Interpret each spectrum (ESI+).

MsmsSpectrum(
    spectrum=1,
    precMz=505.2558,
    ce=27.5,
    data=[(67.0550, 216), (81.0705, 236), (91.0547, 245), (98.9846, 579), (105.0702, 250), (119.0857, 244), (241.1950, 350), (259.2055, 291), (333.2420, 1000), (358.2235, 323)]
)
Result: Probably LPG 18:4, C24H41O9P, as [M+H]+.
Peak assignments: 333.2420: C21H33O3+ loss of C3H9O6P; 259.2055: C18H27O+; 241.1950: C18H25+; 119.0857: C9H11+; 105.0702: C8H9+; 98.9846: H4O4P+; 91.0547: C7H7+; 81.0705: C6H9+; 67.0550: C5H7+

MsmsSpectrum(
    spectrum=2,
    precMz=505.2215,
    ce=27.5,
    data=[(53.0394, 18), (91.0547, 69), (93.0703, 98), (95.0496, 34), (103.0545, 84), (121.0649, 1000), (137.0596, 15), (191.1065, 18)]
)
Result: Ranked ion formulas (unconfirmed): C30H33O7+ (score 0.86, explains 95%). Under C30H33O7+: fragments: 121.0649 C8H9O+, 103.0545 C8H7+, 93.0703 C7H9+, 91.0547 C7H7+. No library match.

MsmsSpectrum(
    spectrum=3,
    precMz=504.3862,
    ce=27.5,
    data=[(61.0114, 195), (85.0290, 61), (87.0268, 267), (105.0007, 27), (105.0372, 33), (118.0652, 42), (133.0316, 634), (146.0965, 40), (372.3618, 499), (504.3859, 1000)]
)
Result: Fragments with one fitting formula: 146.0965 C10H12N+, 118.0652 C8H8N+, 85.0290 C4H5O2+. Ranked ion formulas (unconfirmed): C31H54NO2S+ (score 0.14, explains 94%). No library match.

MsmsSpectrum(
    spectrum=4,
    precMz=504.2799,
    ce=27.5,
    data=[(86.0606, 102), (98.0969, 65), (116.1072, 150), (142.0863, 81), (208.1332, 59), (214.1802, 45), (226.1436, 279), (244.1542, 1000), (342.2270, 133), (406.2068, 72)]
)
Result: Ion formula probably C24H42NO10+.
Peak assignments: 406.2068: C18H32NO9+ loss of C6H10O; 342.2270: C18H32NO5+ loss of C6H10O5; 244.1542: C12H22NO4+; 226.1436: C12H20NO3+; 214.1802: C12H24NO2+; 208.1332: C12H18NO2+; 142.0863: C7H12NO2+; 116.1072: C6H14NO+; 98.0969: C6H12N+; 86.0606: C4H8NO+

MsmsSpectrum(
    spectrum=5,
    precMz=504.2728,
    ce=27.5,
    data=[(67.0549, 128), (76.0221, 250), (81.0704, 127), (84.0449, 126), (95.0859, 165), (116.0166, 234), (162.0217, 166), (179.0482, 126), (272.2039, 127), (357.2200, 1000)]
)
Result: C23H42N3O7S+; most likely C23H41N3O7S as [M+H]+. No structure assigned. Class: Carboxylic acids and derivatives.
Structure candidates for C23H41N3O7S [M+H]+, most likely first: CCCCCCCCCCC(CC=O)SCC(NC(=O)CCC(N)C(=O)O)C(=O)NCC(=O)O (in silico): 0.09; CCCCCCCCCC(C=O)C(C)SCC(NC(=O)CCC(N)C(=O)O)C(=O)NCC(=O)O (in silico): 0.04; CCCCCCCCCC(SCC(NC(=O)CCC(N)C(=O)O)C(=O)NCC(=O)O)C(C)C=O (in silico): 0.03; not listed: 0.84
Peak assignments: 357.2200: C18H33N2O3S+ loss of C5H9NO4; 272.2039: C15H30NOS+; 179.0482: C5H11N2O3S+; 162.0217: C5H8NO3S+; 116.0166: C4H6NOS+; 95.0859: C7H11+; 84.0449: C4H6NO+; 81.0704: C6H9+; 76.0221: C2H6NS+; 67.0549: C5H7+

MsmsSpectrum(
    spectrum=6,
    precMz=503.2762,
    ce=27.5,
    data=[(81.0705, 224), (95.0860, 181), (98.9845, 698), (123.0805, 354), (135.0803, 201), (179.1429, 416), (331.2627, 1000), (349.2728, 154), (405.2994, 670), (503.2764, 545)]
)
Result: Ion formula probably C25H44O8P+.
Peak assignments: 503.2764: precursor; 405.2994: C25H41O4+ loss of H3PO4; 349.2728: C22H37O3+ loss of C3H7O5P; 331.2627: C22H35O2+ loss of C3H9O6P; 179.1429: C12H19O+; 135.0803: C9H11O+; 123.0805: C8H11O+; 98.9845: H4O4P+; 95.0860: C7H11+; 81.0705: C6H9+

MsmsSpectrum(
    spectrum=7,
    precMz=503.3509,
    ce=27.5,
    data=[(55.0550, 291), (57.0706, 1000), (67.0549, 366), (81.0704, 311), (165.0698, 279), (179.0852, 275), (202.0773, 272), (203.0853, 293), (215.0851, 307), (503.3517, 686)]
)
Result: Ranked ion formulas (unconfirmed): C34H47O3+ (score 0.90, explains 90%). Under C34H47O3+: assigned ions: 215.0851 C17H11+, 203.0853 C16H11+, 179.0852 C14H11+, 165.0698 C13H9+, 81.0704 C6H9+, 67.0549 C5H7+, 57.0706 C4H9+, 55.0550 C4H7+. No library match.

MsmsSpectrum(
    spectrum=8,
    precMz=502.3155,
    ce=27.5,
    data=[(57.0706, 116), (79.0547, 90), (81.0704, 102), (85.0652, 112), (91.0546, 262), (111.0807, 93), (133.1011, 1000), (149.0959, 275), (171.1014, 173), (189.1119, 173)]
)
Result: [M+NH4]+ of C29H40O6, probably CCCc1ccc(C2OC(C(O)CO)C3OC(c4ccc(CCC)cc4)OC(CCC)C3O2)cc1. Class: Benzene and substituted derivatives.
Structure candidates for C29H40O6 [M+NH4]+, most likely first: CCCc1ccc(C2OC(C(O)CO)C3OC(c4ccc(CCC)cc4)OC(CCC)C3O2)cc1: 0.79; not listed: 0.21
Peak assignments: 189.1119: C9H17O4+; 171.1014: C9H15O3+; 149.0959: C10H13O+; 133.1011: C10H13+; 111.0807: C7H11O+; 91.0546: C7H7+ benzyl/tropylium; 85.0652: C5H9O+; 81.0704: C6H9+; 79.0547: C6H7+; 57.0706: C4H9+

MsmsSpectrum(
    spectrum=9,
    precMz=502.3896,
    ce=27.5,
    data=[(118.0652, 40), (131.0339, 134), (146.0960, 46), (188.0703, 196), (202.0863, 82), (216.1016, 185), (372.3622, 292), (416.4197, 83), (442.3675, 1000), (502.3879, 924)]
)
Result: Ranked ion formulas (unconfirmed): C31H52NO4+ (score 0.61, explains 89%). Under C31H52NO4+: fragment formulas: 442.3675 C29H48NO2+, 372.3622 C26H46N+, 216.1016 C13H14NO2+, 202.0863 C12H12NO2+, 188.0703 C11H10NO2+, 146.0960 C10H12N+, 131.0339 C5H7O4+, 118.0652 C8H8N+. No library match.

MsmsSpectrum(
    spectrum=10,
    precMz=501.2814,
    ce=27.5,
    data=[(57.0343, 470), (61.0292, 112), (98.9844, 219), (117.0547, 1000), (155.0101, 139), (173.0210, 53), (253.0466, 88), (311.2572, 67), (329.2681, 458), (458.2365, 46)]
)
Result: Fragments with one fitting formula: 117.0547 C5H9O3+, 61.0292 C2H5O2+, 57.0343 C3H5O+. Ranked ion formulas (unconfirmed): C22H46O10P+ (score 0.42, explains 90%); C27H42NaO7+ (score 0.13, explains 94%). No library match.

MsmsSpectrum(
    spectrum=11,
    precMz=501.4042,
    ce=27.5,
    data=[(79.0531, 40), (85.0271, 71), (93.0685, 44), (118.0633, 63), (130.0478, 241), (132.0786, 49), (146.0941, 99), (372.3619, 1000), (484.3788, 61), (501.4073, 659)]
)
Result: Precursor loses C5H7NO3 to 372.3619. Ranked ion formulas (unconfirmed): C31H53N2O3+ (score 0.74, explains 47%). Top candidate: [M+H]+ of C31H52N2O3. Under C31H53N2O3+: peaks explained: 484.3788 C31H50NO3+, 372.3619 C26H46N+. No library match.

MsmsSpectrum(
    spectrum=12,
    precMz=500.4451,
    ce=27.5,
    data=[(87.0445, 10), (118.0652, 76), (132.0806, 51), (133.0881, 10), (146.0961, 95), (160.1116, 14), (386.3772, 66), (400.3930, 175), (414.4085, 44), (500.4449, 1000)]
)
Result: Ion formula probably C33H58NO2+.
Peak assignments: 500.4449: precursor; 414.4085: C29H52N+ loss of C4H6O2; 400.3930: C28H50N+ loss of C5H8O2; 386.3772: C27H48N+ loss of C6H10O2; 160.1116: C11H14N+; 146.0961: C10H12N+; 132.0806: C9H10N+; 118.0652: C8H8N+; 87.0445: C4H7O2+

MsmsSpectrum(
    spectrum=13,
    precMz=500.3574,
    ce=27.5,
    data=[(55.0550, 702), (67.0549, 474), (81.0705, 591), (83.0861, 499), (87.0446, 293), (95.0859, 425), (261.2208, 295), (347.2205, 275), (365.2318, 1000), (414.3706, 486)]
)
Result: Fragments with one fitting formula: 95.0859 C7H11+, 87.0446 C4H7O2+, 83.0861 C6H11+, 81.0705 C6H9+, 67.0549 C5H7+. Formula: undetermined. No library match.

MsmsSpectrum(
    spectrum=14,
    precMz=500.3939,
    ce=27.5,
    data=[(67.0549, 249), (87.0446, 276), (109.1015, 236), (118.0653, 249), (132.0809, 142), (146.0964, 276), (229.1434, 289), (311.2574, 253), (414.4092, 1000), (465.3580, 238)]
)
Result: Ion formula probably C28H54NO6+.
Structure candidates for C28H50O6 [M+NH4]+, most likely first: Sekothrixide, CCC(O)C(C)C(O)C(C)C(O)C(C)C1CC=C(C)CC(C)CC(C)CC(C)C(=O)CC(=O)O1: 0.21; not listed: 0.79
Peak assignments: 465.3580: C28H49O5+ loss of H2O + NH3; 311.2574: C19H35O3+ loss of C9H19NO3; 229.1434: C12H21O4+; 146.0964: C10H12N+; 132.0809: C9H10N+; 118.0653: C8H8N+; 109.1015: C8H13+; 87.0446: C4H7O2+; 67.0549: C5H7+

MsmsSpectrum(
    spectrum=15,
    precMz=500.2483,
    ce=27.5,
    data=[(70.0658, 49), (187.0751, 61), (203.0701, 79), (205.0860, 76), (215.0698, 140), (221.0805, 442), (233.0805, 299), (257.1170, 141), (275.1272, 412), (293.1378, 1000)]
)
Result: Ion formula probably C24H38NO10+.
Peak assignments: 293.1378: C16H21O5+; 275.1272: C16H19O4+; 257.1170: C16H17O3+; 233.0805: C13H13O4+; 221.0805: C12H13O4+; 215.0698: C13H11O3+; 205.0860: C12H13O3+; 203.0701: C12H11O3+; 187.0751: C12H11O2+

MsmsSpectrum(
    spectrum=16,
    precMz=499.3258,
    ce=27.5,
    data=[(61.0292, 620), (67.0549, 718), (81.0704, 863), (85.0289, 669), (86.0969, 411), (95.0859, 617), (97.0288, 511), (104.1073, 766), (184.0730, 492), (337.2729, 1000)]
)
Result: Precursor loses C6H10O5 to 337.2729. Fragments with one fitting formula: 104.1073 C5H14NO+, 97.0288 C5H5O2+, 95.0859 C7H11+, 86.0969 C5H12N+, 85.0289 C4H5O2+, 81.0704 C6H9+, 67.0549 C5H7+, 61.0292 C2H5O2+. Commonly read as 104.1073 (choline), though other structures fit. Formula: undetermined. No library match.

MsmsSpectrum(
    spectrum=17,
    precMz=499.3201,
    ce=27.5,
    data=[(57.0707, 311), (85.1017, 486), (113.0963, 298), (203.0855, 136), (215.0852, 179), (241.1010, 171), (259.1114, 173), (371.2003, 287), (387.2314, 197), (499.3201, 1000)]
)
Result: Fragments with one fitting formula: 113.0963 C7H13O+, 85.1017 C6H13+. Formula: undetermined. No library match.

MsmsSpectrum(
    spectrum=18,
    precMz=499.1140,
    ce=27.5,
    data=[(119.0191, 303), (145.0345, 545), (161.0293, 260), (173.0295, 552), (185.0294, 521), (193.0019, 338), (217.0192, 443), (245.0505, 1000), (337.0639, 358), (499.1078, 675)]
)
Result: Ranked ion formulas (unconfirmed): C22H24N2NaO8S+ (score 0.20, explains 95%). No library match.

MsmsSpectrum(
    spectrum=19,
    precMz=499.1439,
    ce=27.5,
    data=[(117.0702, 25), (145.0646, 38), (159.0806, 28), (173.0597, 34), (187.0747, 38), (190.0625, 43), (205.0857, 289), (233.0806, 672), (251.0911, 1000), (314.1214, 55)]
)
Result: C22H27O13+; most likely C22H26O13 as [M+H]+. No structure assigned.
Peak assignments: 251.0911: C13H15O5+; 233.0806: C13H13O4+; 205.0857: C12H13O3+

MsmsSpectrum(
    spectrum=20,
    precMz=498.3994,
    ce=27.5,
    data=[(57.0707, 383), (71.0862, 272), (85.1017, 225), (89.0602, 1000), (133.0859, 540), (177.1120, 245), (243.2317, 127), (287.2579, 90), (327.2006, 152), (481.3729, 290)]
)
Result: [M+NH4]+ of C25H52O8; a weak lead is CCCCCCCCCCCOCCOCCOCCOCCOCCOCCOCCO or something close to it. Class: Organooxygen compounds.
Structure candidates for C25H52O8 [M+NH4]+, most likely first: CCCCCCCCCCCOCCOCCOCCOCCOCCOCCOCCO: 0.53; not listed: 0.47
Peak assignments: 481.3729: C25H53O8+ loss of NH3; 327.2006: C14H31O8+ loss of C11H25N; 243.2317: C15H31O2+; 177.1120: C8H17O4+; 133.0859: C6H13O3+; 89.0602: C4H9O2+; 85.1017: C6H13+; 71.0862: C5H11+; 57.0707: C4H9+

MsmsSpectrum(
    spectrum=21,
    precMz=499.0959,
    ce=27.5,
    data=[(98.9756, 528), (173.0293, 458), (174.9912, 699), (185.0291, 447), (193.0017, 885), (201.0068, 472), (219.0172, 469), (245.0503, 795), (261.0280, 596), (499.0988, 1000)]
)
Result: Precursor loses C12H20O10 to 174.9912. Ranked ion formulas (unconfirmed): C22H24N2NaO6S2+ (score 0.43, explains 100%). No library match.

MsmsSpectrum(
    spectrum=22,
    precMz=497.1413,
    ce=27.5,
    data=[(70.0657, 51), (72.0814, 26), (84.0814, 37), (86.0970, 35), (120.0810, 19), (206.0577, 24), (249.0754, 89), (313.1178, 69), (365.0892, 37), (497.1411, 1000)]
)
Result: The ion at 249.0754 would be the monomer if this is a proton-bound dimer. Fragments with one fitting formula: 120.0810 C8H10N+, 86.0970 C5H12N+, 84.0814 C5H10N+, 72.0814 C4H10N+, 70.0657 C4H8N+. Commonly read as 120.0810 (phenylalanine immonium), 86.0970 (leucine or isoleucine immonium), 84.0814 (lysine or pipecolate immonium), though other structures fit. Formula: undetermined. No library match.

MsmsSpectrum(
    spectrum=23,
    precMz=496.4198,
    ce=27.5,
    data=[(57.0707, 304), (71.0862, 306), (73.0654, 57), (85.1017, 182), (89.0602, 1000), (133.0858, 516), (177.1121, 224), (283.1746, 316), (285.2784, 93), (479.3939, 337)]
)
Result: [M+NH4]+ of C26H54O7; a weak lead is 3,6,9,12,15,18-Hexaoxadotriacontan-1-ol, CCCCCCCCCCCCCCOCCOCCOCCOCCOCCOCCO or something close to it. Class: Organooxygen compounds.
Structure candidates for C26H54O7 [M+NH4]+, most likely first: 3,6,9,12,15,18-Hexaoxadotriacontan-1-ol, CCCCCCCCCCCCCCOCCOCCOCCOCCOCCOCCO: 0.57; not listed: 0.43
Peak assignments: 479.3939: C26H55O7+ loss of NH3; 283.1746: C12H27O7+; 85.1017: C6H13+; 73.0654: C4H9O+; 71.0862: C5H11+; 57.0707: C4H9+

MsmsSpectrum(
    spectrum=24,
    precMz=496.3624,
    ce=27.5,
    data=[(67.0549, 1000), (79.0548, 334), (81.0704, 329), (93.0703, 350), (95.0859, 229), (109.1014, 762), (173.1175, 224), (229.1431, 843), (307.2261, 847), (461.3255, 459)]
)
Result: Ion formula probably C28H50NO6+.
Peak assignments: 461.3255: C28H45O5+ loss of H2O + NH3; 307.2261: C19H31O3+ loss of C9H19NO3; 229.1431: C12H21O4+; 173.1175: C9H17O3+; 109.1014: C8H13+; 95.0859: C7H11+; 93.0703: C7H9+; 81.0704: C6H9+; 79.0548: C6H7+; 67.0549: C5H7+

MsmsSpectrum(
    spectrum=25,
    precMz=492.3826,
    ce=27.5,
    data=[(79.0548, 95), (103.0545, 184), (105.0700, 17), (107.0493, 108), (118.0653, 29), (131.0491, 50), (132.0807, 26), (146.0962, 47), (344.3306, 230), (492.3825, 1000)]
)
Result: Ion formula probably C33H50NO2+.
Peak assignments: 492.3825: precursor; 344.3306: C24H42N+ loss of C9H8O2; 146.0962: C10H12N+; 132.0807: C9H10N+; 131.0491: C9H7O+; 118.0653: C8H8N+; 107.0493: C7H7O+; 105.0700: C8H9+; 103.0545: C8H7+; 79.0548: C6H7+

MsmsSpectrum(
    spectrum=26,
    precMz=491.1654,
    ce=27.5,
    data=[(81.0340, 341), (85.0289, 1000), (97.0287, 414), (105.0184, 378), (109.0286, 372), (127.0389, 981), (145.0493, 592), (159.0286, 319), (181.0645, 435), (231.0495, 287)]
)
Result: Ranked ion formulas (unconfirmed): C23H27N2O10+ (score 0.83, explains 97%). Under C23H27N2O10+: main product ions: 231.0495 C9H11O7+, 181.0645 C13H9O+, 159.0286 C6H7O5+, 145.0493 C6H9O4+, 127.0389 C6H7O3+, 109.0286 C6H5O2+, 105.0184 C3H5O4+, 97.0287 C5H5O2+, 85.0289 C4H5O2+, 81.0340 C5H5O+. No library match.

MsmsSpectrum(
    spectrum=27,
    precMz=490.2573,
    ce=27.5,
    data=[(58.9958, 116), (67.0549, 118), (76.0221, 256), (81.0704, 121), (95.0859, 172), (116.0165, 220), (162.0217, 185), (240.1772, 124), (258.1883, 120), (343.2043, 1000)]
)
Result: Fragments with one fitting formula: 95.0859 C7H11+, 81.0704 C6H9+, 67.0549 C5H7+. Ranked ion formulas (unconfirmed): C22H40N3O7S+ (score 0.21, explains 95%). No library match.

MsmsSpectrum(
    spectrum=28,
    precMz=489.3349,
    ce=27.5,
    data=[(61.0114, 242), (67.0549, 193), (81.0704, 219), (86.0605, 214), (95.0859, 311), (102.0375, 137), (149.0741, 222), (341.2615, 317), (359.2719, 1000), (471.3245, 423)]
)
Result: Ion formula probably C25H49N2O5S+.
Peak assignments: 471.3245: C25H47N2O4S+ loss of H2O; 359.2719: C19H39N2O2S+ loss of C6H10O3; 341.2615: C19H37N2OS+ loss of C6H12O4; 149.0741: C5H13N2OS+; 102.0375: C4H8NS+; 95.0859: C7H11+; 86.0605: C4H8NO+; 81.0704: C6H9+; 67.0549: C5H7+; 61.0114: C2H5S+

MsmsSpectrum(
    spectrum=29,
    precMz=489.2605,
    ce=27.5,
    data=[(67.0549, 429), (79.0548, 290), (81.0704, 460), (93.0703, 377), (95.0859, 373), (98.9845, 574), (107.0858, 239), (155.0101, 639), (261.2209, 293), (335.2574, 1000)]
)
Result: Ion formula probably C24H42O8P+.
Peak assignments: 335.2574: C21H35O3+ loss of C3H7O5P; 261.2209: C18H29O+; 155.0101: C3H8O5P+; 107.0858: C8H11+; 98.9845: H4O4P+; 95.0859: C7H11+; 93.0703: C7H9+; 81.0704: C6H9+; 79.0548: C6H7+; 67.0549: C5H7+

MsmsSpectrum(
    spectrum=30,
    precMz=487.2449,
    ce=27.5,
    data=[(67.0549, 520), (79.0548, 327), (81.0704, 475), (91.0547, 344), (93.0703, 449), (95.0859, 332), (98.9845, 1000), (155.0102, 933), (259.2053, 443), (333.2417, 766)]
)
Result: A weak lead: LPG 18:4, C24H41O9P, [M+H-H2O]+.
Peak assignments: 333.2417: C21H33O3+ loss of C3H7O5P; 259.2053: C18H27O+; 155.0102: C3H8O5P+; 98.9845: H4O4P+; 95.0859: C7H11+; 93.0703: C7H9+; 91.0547: C7H7+; 81.0704: C6H9+; 79.0548: C6H7+; 67.0549: C5H7+

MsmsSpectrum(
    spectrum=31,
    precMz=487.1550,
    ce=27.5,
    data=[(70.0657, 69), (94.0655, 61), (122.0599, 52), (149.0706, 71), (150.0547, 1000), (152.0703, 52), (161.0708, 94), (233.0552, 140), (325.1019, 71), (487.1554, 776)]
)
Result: Ranked ion formulas (unconfirmed): C20H27N2O12+ (score 0.80, explains 93%). Top candidate: [M+H]+ of C20H26N2O12. Under C20H27N2O12+: assigned ions: 233.0552 C11H9N2O4+, 161.0708 C9H9N2O+, 152.0703 C8H10NO2+, 150.0547 C8H8NO2+, 149.0706 C8H9N2O+, 122.0599 C7H8NO+, 94.0655 C6H8N+, 70.0657 C4H8N+. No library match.

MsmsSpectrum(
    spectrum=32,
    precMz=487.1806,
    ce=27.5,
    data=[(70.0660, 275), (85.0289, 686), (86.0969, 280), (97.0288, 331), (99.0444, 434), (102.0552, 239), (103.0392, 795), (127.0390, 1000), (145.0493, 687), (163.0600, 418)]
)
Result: Fragments with one fitting formula: 127.0390 C6H7O3+, 103.0392 C4H7O3+, 102.0552 C4H8NO2+, 99.0444 C5H7O2+, 97.0288 C5H5O2+, 86.0969 C5H12N+, 85.0289 C4H5O2+. Commonly read as 86.0969 (leucine or isoleucine immonium), though other structures fit. Formula: undetermined. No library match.

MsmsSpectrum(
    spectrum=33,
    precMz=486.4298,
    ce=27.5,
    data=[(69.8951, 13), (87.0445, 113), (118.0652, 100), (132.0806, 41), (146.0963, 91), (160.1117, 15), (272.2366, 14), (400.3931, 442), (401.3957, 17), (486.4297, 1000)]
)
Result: Ion formula probably C32H56NO2+.
Peak assignments: 486.4297: precursor; 400.3931: C28H50N+ loss of C4H6O2; 146.0963: C10H12N+; 132.0806: C9H10N+; 118.0652: C8H8N+; 87.0445: C4H7O2+

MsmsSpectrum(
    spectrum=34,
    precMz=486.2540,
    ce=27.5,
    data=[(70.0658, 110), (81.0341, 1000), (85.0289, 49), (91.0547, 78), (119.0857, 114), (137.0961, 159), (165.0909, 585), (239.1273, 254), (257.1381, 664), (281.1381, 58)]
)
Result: Ion formula probably C21H36N5O8+. The call may need more than this one scan.
Peak assignments: 281.1381: C15H21O5+; 257.1381: C13H21O5+; 239.1273: C13H19O4+; 165.0909: C10H13O2+; 137.0961: C9H13O+; 119.0857: C9H11+; 91.0547: C7H7+; 85.0289: C4H5O2+; 81.0341: C5H5O+; 70.0658: C4H8N+

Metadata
Organism listed for the study: Coriandrum sativum
Mass spectrometer: Q Exactive
Project: Reference metabolome of Coriandrum sativum, several tissues, redundant spectra removed
